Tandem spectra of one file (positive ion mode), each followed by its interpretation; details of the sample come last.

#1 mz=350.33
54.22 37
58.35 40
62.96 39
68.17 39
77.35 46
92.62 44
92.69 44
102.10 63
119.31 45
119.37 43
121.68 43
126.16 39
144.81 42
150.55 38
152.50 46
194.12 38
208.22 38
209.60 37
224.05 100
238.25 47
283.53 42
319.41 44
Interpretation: Tentative composition C19H44NO4+. A better scan would help confirm this. Retention 14.6 min. CE 30.

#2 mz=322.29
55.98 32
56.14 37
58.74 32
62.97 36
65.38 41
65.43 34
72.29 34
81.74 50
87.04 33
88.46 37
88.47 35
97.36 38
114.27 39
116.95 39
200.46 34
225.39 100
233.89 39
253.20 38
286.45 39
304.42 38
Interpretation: Composition C17H40NO4+; not identified further. A better scan would help confirm this. Retention 14.6 min. CE 30.

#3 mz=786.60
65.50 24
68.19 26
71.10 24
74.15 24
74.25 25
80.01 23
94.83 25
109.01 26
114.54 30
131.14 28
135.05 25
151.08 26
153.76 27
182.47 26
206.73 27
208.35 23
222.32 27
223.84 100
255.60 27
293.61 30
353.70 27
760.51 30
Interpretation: Composition C44H85NO8P+; not identified further. A better scan would help confirm this. Retention 14.7 min. CE 30.

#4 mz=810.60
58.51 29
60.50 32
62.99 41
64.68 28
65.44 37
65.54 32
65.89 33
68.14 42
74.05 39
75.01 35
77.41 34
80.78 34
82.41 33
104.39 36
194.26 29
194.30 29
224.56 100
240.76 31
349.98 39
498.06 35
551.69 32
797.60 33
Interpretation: Composition C44H86NNaO8P+; not identified further. Another ion of the same compound would help confirm this. Retention 14.7 min. CE 30.

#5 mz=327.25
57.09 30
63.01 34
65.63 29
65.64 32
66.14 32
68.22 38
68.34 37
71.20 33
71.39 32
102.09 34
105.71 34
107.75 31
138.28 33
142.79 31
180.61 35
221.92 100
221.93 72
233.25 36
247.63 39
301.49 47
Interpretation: Composition C17H36NaO4+; not identified further. Another ion of the same compound would help confirm this. Retention 14.7 min. CE 30.

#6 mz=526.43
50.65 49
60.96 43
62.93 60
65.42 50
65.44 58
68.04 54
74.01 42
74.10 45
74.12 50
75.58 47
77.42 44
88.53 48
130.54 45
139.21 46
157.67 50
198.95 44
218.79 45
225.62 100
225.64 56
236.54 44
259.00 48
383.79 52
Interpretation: Composition C27H60NO8+; not identified further. A better scan would help confirm this. Retention 14.6 min. CE 30.

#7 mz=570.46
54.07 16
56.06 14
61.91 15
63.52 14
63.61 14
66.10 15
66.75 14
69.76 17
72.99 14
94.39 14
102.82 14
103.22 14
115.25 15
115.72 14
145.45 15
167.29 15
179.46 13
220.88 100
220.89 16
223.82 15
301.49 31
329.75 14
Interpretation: Composition C29H64NO9+; not identified further. A better scan would help confirm this. Retention 14.7 min. CE 30.

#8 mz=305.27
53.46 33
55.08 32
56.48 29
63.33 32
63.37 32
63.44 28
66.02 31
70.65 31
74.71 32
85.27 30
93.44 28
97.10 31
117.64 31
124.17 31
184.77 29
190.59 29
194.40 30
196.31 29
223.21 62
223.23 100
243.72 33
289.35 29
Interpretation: Tentative composition C17H37O4+. Another ion of the same compound would help confirm this. Retention 14.6 min. CE 30.

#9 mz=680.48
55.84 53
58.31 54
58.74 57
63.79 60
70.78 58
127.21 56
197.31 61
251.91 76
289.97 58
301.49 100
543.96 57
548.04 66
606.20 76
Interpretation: Tentative composition C42H67NO4P+. Another ion of the same compound would help confirm this. Retention 14.7 min. CE 30.

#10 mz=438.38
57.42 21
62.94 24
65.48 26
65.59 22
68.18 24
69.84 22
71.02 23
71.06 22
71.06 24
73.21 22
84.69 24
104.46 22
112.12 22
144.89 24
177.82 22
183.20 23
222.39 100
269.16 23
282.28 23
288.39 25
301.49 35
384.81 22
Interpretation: Composition C23H52NO6+; not identified further. A better scan would help confirm this. Retention 14.7 min. CE 30.

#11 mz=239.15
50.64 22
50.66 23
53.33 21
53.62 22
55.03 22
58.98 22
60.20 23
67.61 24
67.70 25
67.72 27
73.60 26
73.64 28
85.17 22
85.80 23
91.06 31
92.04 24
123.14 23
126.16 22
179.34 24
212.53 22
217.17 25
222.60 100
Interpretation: Composition C10H23O6+; not identified further. A better scan would help confirm this. The spectrum may be mixed. Retention 14.7 min. CE 30.

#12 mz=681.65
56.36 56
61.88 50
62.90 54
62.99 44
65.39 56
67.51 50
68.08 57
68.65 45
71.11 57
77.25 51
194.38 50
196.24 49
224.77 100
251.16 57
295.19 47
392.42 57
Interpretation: Composition C42H85N2O4+; not identified further. A better scan would help confirm this. Retention 14.6 min. CE 30.

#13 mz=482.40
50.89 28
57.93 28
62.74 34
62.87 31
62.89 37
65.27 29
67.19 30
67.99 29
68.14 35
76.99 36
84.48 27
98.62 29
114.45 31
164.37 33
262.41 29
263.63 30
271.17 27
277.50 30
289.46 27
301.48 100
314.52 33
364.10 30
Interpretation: Composition C25H56NO7+; not identified further. A better scan would help confirm this. Retention 14.7 min. CE 30.

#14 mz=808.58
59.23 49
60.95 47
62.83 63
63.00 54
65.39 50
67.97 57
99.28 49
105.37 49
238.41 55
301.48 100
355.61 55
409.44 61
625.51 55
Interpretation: Composition C44H84NNaO8P+; not identified further. Another ion of the same compound would help confirm this. Retention 14.6 min. CE 30.

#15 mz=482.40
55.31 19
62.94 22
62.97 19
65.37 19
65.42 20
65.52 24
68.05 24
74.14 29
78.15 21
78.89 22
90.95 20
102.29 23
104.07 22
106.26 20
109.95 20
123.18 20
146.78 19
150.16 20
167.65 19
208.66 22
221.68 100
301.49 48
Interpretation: Composition C25H56NO7+; not identified further. A better scan would help confirm this. Retention 14.6 min. CE 30.

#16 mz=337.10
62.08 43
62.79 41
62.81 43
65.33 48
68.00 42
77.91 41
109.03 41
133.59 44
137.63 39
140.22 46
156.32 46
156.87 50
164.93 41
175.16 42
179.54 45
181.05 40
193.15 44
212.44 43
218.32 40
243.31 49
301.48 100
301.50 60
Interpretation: Composition C18H18NaO5+; not identified further. Another ion of the same compound would help confirm this. Retention 14.7 min. CE 30.

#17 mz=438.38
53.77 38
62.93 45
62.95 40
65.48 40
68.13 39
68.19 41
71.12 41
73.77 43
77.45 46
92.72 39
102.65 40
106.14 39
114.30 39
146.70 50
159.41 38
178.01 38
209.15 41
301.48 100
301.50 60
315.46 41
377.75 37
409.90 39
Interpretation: Composition C23H52NO6+; not identified further. A better scan would help confirm this. Retention 14.6 min. CE 30.

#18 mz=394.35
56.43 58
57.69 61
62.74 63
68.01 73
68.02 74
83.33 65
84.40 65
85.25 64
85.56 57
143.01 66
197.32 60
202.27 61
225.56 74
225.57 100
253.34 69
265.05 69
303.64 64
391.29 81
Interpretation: Composition C21H48NO5+; not identified further. A better scan would help confirm this. Retention 14.7 min. CE 30.

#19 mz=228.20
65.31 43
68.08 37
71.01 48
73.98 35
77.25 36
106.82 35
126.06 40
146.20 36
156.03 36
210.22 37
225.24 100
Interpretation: Composition C13H26NO2+; not identified further. A better scan would help confirm this. Retention 14.7 min. CE 30.

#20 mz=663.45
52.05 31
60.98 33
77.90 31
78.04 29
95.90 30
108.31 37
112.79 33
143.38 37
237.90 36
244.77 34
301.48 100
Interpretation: Tentative composition C42H64O4P+. A better scan would help confirm this. Retention 14.7 min. CE 30.

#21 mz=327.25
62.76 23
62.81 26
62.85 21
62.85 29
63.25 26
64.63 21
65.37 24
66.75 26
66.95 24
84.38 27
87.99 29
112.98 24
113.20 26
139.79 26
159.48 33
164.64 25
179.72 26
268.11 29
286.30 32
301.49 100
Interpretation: Composition C17H36NaO4+; not identified further. Another ion of the same compound would help confirm this. Retention 14.6 min. CE 30.

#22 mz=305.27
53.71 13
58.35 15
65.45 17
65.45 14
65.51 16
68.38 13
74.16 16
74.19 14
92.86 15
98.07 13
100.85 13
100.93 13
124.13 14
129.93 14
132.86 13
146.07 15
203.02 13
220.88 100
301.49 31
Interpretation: Tentative composition C17H37O4+. Another ion of the same compound would help confirm this. Retention 14.7 min. CE 30.

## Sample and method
Acquired on: Thermo Q Exactive HF-X Orbitrap
Sample: method: reversed phase C30, polarity switching; run type: pooled QC; chromatography: Reversed phase; Thermo Accucore C30 (150 x 2.1 mm, 2.6 µm); sample source: Plasma VLDL Fraction; sec fraction: QC Pool; material: Blood (plasma)
Data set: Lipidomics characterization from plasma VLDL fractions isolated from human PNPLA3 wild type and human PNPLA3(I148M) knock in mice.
